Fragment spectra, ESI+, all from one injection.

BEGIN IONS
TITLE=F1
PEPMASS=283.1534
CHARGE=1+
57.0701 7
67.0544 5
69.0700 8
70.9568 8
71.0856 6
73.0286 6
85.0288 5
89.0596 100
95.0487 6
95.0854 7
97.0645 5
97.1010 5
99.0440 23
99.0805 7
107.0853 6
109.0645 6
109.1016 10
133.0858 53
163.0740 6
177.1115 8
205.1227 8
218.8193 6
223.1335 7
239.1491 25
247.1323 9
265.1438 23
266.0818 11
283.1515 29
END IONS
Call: Likely formula C15H22O5 ([M+H]+, ion C15H23O5+). A better scan would help confirm this. (p = 0.82). It comes off at 284 s.
Annotated peaks: 283.1515: precursor; 265.1438: C15H21O4+; 247.1323: C15H19O3+; 223.1335: C13H19O3+; 205.1227: C13H17O2+; 177.1115: C8H17O4+; 133.0858: C6H13O3+; 109.1016: C8H13+; 109.0645: C7H9O+; 107.0853: C8H11+; 99.0805: C6H11O+; 99.0440: C5H7O2+; 97.1010: C7H13+; 97.0645: C6H9O+; 95.0854: C7H11+; 95.0487: C6H7O+; 89.0596: C4H9O2+; 85.0288: C4H5O2+; 73.0286: C3H5O2+; 71.0856: C5H11+; 69.0700: C5H9+; 67.0544: C5H7+; 57.0701: C4H9+

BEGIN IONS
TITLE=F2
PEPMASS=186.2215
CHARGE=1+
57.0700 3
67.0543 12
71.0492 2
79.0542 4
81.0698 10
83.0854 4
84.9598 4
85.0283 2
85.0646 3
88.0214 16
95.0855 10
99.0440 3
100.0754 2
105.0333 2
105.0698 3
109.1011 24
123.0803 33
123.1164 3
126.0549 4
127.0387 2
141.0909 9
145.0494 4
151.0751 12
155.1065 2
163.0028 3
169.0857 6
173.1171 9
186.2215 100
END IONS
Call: Ion formula probably C12H28N+. This spectrum alone may not be enough to confirm it. It comes off at 285 s.

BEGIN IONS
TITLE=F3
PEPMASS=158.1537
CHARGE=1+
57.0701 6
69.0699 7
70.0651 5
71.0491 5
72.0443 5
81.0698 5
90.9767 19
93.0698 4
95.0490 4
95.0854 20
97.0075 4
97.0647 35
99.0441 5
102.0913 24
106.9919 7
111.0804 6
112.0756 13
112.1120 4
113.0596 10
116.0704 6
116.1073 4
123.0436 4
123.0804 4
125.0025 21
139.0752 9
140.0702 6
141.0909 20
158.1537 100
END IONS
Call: Likely formula C9H19NO ([M+H]+, ion C9H20NO+). It comes off at 286 s.

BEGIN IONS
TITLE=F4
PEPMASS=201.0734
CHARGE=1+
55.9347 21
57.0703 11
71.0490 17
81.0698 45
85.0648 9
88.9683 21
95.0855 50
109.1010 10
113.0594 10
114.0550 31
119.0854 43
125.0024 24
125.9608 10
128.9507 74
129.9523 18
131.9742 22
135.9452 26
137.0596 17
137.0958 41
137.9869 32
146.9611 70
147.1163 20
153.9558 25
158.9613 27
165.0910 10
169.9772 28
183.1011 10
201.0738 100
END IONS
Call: Fragments with one fitting formula: 85.0648 C5H9O+, 71.0490 C4H7O+, 57.0703 C4H9+. Formula: undetermined. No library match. It comes off at 286 s.

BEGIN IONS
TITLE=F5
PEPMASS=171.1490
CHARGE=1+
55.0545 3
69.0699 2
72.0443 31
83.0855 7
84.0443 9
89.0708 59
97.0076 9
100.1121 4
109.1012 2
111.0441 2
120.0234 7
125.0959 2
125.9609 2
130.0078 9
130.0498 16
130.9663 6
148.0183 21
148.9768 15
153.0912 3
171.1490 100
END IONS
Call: Likely formula C9H18N2O ([M+H]+, ion C9H19N2O+). A better scan would help confirm this. (p = 0.87). It comes off at 286 s.
Annotated peaks: 171.1490: precursor; 100.1121: C6H14N+; 89.0708: C3H9N2O+; 84.0443: C4H6NO+; 83.0855: C6H11+; 72.0443: C3H6NO+; 55.0545: C4H7+

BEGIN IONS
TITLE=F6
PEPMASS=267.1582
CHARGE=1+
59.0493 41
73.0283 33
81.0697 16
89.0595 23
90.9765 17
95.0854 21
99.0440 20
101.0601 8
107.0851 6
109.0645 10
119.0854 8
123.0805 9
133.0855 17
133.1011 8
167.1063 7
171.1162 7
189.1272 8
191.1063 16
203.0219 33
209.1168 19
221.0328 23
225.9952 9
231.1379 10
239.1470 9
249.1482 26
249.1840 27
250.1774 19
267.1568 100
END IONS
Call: Precursor loses H2O to 249.1482, 2 H2O to 231.1379. Fragments with one fitting formula: 133.1011 C10H13+, 133.0855 C6H13O3+, 123.0805 C8H11O+, 119.0854 C9H11+, 109.0645 C7H9O+, 107.0851 C8H11+, 101.0601 C5H9O2+, 99.0440 C5H7O2+, 95.0854 C7H11+, 89.0595 C4H9O2+, 81.0697 C6H9+, 73.0283 C3H5O2+, 59.0493 C3H7O+. Formula: undetermined. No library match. It comes off at 288 s.

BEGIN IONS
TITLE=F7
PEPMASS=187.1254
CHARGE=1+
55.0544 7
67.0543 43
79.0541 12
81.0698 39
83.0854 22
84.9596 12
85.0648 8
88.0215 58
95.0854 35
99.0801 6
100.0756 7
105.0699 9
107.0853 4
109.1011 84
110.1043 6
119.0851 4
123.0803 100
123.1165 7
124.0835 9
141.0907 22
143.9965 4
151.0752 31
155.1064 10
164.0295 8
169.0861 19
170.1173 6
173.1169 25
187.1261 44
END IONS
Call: Ion formula probably C9H19N2S+. (p = 0.55). It comes off at 290 s.
Annotated peaks: 187.1261: precursor; 123.1165: C9H15+; 109.1011: C8H13+; 95.0854: C7H11+; 88.0215: C3H6NS+; 83.0854: C6H11+; 81.0698: C6H9+; 79.0541: C6H7+; 67.0543: C5H7+; 55.0544: C4H7+
Structure candidates for C9H18N2S [M+H]+, most likely first: 3-cyclohexyl-1,1-dimethylthiourea, CN(C)C(=S)NC1CCCCC1, p=0.37; other, p=0.63

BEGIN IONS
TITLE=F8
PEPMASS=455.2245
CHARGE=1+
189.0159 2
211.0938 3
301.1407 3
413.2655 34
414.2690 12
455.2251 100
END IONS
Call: Ion formula probably C21H36NaO9+. A better scan would help confirm this. It comes off at 291 s.

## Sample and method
Instrument: Q Exactive
Sample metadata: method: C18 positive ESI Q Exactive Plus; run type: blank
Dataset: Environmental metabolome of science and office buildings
